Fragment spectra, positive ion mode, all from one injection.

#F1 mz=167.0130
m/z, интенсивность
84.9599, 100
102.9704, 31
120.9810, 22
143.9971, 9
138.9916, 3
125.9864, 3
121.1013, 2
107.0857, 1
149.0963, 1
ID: Likely inorganic or metal-containing ion. Estimated probability 0.80. RT = 8.2 min

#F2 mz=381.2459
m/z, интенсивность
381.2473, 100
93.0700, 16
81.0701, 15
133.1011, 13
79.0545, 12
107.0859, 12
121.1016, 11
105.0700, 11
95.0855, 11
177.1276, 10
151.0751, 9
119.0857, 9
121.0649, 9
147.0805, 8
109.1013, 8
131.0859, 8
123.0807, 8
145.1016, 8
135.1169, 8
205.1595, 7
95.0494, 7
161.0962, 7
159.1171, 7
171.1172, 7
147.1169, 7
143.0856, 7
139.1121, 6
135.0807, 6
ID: Fragments with one fitting formula: 171.1172 C13H15+, 159.1171 C12H15+, 147.1169 C11H15+, 145.1016 C11H13+, 143.0856 C11H11+, 139.1121 C9H15O+, 135.1169 C10H15+, 135.0807 C9H11O+, 133.1011 C10H13+, 131.0859 C10H11+, 123.0807 C8H11O+, 121.1016 C9H13+, 121.0649 C8H9O+, 119.0857 C9H11+, 109.1013 C8H13+, 107.0859 C8H11+, 105.0700 C8H9+, 95.0855 C7H11+, 95.0494 C6H7O+, 93.0700 C7H9+, 81.0701 C6H9+, 79.0545 C6H7+. RT = 8.2 min

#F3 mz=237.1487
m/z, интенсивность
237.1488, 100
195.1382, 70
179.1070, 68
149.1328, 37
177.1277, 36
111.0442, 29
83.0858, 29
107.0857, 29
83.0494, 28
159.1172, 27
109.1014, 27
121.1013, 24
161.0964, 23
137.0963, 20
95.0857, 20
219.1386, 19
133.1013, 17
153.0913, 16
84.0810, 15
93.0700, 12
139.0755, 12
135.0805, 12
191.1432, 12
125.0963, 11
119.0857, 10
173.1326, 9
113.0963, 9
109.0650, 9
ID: Fragments with one fitting formula: 173.1326 C13H17+, 159.1172 C12H15+, 149.1328 C11H17+, 137.0963 C9H13O+, 135.0805 C9H11O+, 133.1013 C10H13+, 125.0963 C8H13O+, 121.1013 C9H13+, 119.0857 C9H11+, 113.0963 C7H13O+, 111.0442 C6H7O2+, 109.1014 C8H13+, 109.0650 C7H9O+, 107.0857 C8H11+, 95.0857 C7H11+, 93.0700 C7H9+, 84.0810 C5H10N+, 83.0858 C6H11+, 83.0494 C5H7O+. Possible markers: 84.0810 (lysine or pipecolate immonium). RT = 8.3 min

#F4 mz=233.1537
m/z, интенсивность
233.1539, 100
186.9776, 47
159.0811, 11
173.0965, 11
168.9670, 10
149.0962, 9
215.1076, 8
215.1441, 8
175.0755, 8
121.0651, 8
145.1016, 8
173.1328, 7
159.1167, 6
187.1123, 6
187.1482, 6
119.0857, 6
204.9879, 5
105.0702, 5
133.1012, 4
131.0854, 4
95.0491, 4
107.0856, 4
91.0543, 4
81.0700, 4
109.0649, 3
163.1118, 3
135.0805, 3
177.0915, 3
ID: Fragments with one fitting formula: 173.1328 C13H17+, 163.1118 C11H15O+, 159.1167 C12H15+, 149.0962 C10H13O+, 145.1016 C11H13+, 135.0805 C9H11O+, 133.1012 C10H13+, 131.0854 C10H11+, 121.0651 C8H9O+, 119.0857 C9H11+, 109.0649 C7H9O+, 107.0856 C8H11+, 105.0702 C8H9+, 95.0491 C6H7O+, 91.0543 C7H7+, 81.0700 C6H9+. RT = 8.3 min

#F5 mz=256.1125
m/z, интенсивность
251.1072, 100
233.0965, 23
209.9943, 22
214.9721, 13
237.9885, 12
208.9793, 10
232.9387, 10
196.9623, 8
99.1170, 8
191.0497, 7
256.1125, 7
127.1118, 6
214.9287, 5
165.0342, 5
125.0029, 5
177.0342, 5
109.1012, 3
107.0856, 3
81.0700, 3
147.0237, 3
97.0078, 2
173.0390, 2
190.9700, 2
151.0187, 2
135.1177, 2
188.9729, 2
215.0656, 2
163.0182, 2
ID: Fragments with one fitting formula: 127.1118 C8H15O+, 99.1170 C7H15+. RT = 8.3 min

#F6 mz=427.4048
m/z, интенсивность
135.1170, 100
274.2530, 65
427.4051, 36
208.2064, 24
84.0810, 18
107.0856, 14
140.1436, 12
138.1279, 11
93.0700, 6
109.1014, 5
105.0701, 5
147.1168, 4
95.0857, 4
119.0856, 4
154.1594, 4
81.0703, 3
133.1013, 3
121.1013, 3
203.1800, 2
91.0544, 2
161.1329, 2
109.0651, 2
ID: Fragments with one fitting formula: 140.1436 C9H18N+, 138.1279 C9H16N+, 135.1170 C10H15+, 109.1014 C8H13+, 107.0856 C8H11+, 93.0700 C7H9+, 84.0810 C5H10N+. Possible markers: 84.0810 (lysine or pipecolate immonium). RT = 8.3 min

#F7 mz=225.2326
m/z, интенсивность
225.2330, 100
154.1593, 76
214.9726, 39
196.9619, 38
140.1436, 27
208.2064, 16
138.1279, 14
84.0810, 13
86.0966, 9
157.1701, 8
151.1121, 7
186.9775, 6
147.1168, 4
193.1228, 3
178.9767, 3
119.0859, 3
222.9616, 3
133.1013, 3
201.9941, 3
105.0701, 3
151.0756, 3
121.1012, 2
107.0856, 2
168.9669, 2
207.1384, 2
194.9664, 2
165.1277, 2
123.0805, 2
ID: Fragments with one fitting formula: 157.1701 C9H21N2+, 154.1593 C10H20N+, 140.1436 C9H18N+, 138.1279 C9H16N+, 86.0966 C5H12N+, 84.0810 C5H10N+. Possible markers: 84.0810 (lysine or pipecolate immonium). RT = 8.3 min

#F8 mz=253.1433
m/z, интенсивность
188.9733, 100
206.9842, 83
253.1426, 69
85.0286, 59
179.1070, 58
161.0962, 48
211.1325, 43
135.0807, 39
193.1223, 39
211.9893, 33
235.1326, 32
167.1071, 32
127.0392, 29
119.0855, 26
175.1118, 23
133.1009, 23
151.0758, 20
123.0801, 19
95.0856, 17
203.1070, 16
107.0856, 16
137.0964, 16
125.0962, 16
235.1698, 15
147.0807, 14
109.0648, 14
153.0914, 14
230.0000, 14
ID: Fragments with one fitting formula: 153.0914 C9H13O2+, 151.0758 C9H11O2+, 137.0964 C9H13O+, 135.0807 C9H11O+, 133.1009 C10H13+, 127.0392 C6H7O3+, 125.0962 C8H13O+, 119.0855 C9H11+, 109.0648 C7H9O+, 107.0856 C8H11+, 95.0856 C7H11+, 85.0286 C4H5O2+. RT = 8.3 min

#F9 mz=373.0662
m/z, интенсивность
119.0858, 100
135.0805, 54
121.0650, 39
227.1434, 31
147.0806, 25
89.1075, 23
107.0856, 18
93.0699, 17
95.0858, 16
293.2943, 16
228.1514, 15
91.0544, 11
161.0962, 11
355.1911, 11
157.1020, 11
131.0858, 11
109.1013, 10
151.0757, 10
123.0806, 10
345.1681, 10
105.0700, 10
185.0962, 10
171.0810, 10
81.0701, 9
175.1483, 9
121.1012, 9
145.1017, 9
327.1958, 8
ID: Fragments with one fitting formula: 157.1020 C12H13+, 145.1017 C11H13+, 135.0805 C9H11O+, 131.0858 C10H11+, 123.0806 C8H11O+, 121.1012 C9H13+, 121.0650 C8H9O+, 119.0858 C9H11+, 109.1013 C8H13+, 107.0856 C8H11+, 105.0700 C8H9+, 95.0858 C7H11+, 93.0699 C7H9+, 91.0544 C7H7+, 89.1075 C4H13N2+, 81.0701 C6H9+. RT = 8.3 min

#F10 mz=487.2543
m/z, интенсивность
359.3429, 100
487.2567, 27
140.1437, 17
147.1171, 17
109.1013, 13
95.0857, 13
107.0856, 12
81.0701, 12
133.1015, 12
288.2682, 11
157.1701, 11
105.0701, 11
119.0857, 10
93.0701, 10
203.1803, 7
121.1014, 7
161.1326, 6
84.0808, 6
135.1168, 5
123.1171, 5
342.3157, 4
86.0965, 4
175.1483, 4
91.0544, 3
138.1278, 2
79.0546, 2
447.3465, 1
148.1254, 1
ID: Fragments with one fitting formula: 161.1326 C12H17+, 157.1701 C9H21N2+, 147.1171 C11H15+, 140.1437 C9H18N+, 133.1015 C10H13+, 121.1014 C9H13+, 119.0857 C9H11+, 109.1013 C8H13+, 107.0856 C8H11+, 105.0701 C8H9+, 95.0857 C7H11+, 93.0701 C7H9+, 84.0808 C5H10N+, 81.0701 C6H9+. RT = 8.4 min

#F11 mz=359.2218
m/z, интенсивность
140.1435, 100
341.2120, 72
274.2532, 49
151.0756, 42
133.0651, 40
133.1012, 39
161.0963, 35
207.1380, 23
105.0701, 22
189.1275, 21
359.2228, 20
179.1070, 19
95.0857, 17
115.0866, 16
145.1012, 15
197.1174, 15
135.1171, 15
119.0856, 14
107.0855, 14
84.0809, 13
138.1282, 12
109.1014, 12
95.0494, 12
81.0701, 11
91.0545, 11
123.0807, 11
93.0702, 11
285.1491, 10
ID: Fragments with one fitting formula: 145.1012 C11H13+, 140.1435 C9H18N+, 138.1282 C9H16N+, 135.1171 C10H15+, 133.1012 C10H13+, 123.0807 C8H11O+, 119.0856 C9H11+, 115.0866 C5H11N2O+, 109.1014 C8H13+, 107.0855 C8H11+, 105.0701 C8H9+, 95.0857 C7H11+, 95.0494 C6H7O+, 93.0702 C7H9+, 91.0545 C7H7+, 84.0809 C5H10N+, 81.0701 C6H9+. RT = 8.4 min

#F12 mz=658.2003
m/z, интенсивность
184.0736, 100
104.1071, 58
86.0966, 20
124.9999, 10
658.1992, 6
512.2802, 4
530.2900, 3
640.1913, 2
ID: Fragments with one fitting formula: 104.1071 C5H14NO+, 86.0966 C5H12N+. Possible markers: 104.1071 (choline). RT = 8.4 min

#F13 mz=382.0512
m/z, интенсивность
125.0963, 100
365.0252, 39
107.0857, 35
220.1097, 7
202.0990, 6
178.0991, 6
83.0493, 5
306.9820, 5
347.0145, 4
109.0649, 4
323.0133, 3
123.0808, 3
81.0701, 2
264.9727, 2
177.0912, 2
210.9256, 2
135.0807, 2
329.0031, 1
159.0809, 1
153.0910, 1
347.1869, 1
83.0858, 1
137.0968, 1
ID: Fragments with one fitting formula: 125.0963 C8H13O+, 107.0857 C8H11+, 83.0493 C5H7O+. RT = 8.4 min

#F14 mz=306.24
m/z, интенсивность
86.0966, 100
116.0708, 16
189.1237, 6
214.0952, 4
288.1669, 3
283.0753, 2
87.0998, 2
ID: Fragments with one fitting formula: 116.0708 C5H10NO2+, 86.0966 C5H12N+. Possible markers: 86.0966 (leucine or isoleucine immonium). RT = 8.4 min

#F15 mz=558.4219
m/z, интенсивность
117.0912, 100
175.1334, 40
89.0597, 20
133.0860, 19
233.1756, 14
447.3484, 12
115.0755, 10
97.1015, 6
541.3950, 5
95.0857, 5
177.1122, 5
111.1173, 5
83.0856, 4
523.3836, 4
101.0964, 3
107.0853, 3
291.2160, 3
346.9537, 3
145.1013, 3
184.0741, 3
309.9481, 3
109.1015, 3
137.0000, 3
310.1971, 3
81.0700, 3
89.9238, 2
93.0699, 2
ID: Fragments with one fitting formula: 133.0860 C6H13O3+, 117.0912 C6H13O2+, 115.0755 C6H11O2+, 97.1015 C7H13+, 89.0597 C4H9O2+. Possible markers: 133.0860 (polyethylene glycol unit), 89.0597 (polyethylene glycol unit). RT = 8.4 min

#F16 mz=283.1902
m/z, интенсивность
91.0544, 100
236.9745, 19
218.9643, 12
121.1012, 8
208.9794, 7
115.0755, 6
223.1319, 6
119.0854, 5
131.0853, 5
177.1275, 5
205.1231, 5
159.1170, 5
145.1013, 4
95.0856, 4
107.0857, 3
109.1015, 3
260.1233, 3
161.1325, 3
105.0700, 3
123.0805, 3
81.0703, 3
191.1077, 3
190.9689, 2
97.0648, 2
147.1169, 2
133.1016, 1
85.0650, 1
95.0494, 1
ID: Fragments with one fitting formula: 121.1012 C9H13+, 119.0854 C9H11+, 115.0755 C6H11O2+, 91.0544 C7H7+. Possible markers: 91.0544 (benzyl or tropylium). RT = 8.4 min

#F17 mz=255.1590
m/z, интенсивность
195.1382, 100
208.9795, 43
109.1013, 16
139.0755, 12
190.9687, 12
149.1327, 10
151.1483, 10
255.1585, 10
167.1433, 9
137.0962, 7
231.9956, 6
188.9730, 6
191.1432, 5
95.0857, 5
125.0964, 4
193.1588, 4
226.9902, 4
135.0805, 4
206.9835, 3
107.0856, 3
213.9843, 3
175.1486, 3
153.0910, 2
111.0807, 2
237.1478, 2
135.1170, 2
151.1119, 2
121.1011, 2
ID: Fragments with one fitting formula: 167.1433 C11H19O+, 151.1483 C11H19+, 149.1327 C11H17+, 137.0962 C9H13O+, 109.1013 C8H13+. RT = 8.5 min

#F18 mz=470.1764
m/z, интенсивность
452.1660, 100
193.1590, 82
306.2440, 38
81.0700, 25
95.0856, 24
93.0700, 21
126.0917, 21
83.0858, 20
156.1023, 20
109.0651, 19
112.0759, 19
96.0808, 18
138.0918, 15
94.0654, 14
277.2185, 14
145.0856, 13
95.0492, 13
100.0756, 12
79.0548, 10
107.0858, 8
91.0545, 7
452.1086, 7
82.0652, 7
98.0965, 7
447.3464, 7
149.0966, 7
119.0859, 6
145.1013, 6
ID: Fragments with one fitting formula: 156.1023 C8H14NO2+, 149.0966 C10H13O+, 145.1013 C11H13+, 138.0918 C8H12NO+, 126.0917 C7H12NO+, 119.0859 C9H11+, 112.0759 C6H10NO+, 109.0651 C7H9O+, 107.0858 C8H11+, 100.0756 C5H10NO+, 98.0965 C6H12N+, 96.0808 C6H10N+, 95.0856 C7H11+, 95.0492 C6H7O+, 94.0654 C6H8N+, 93.0700 C7H9+, 91.0545 C7H7+, 83.0858 C6H11+, 82.0652 C5H8N+, 81.0700 C6H9+, 79.0548 C6H7+. RT = 8.5 min

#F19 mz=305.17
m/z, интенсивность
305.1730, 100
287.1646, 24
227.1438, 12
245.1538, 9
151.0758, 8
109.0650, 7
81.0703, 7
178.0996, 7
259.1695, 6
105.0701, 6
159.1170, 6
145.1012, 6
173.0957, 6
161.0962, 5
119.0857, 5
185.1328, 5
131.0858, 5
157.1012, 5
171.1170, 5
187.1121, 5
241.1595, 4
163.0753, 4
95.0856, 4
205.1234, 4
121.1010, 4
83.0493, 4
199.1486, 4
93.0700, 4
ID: Likely calcium adduct ion: CaC13H31NO2S+. Estimated probability 0.53. RT = 8.5 min

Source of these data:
Species named by the depositors: Pseudonitzschia
Mass spectrometer: Q-Exactive
Extract: unfiltered
Setting: coastal seawater site
Material: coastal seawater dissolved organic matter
Project: Pseudonitzschia Metabolomes
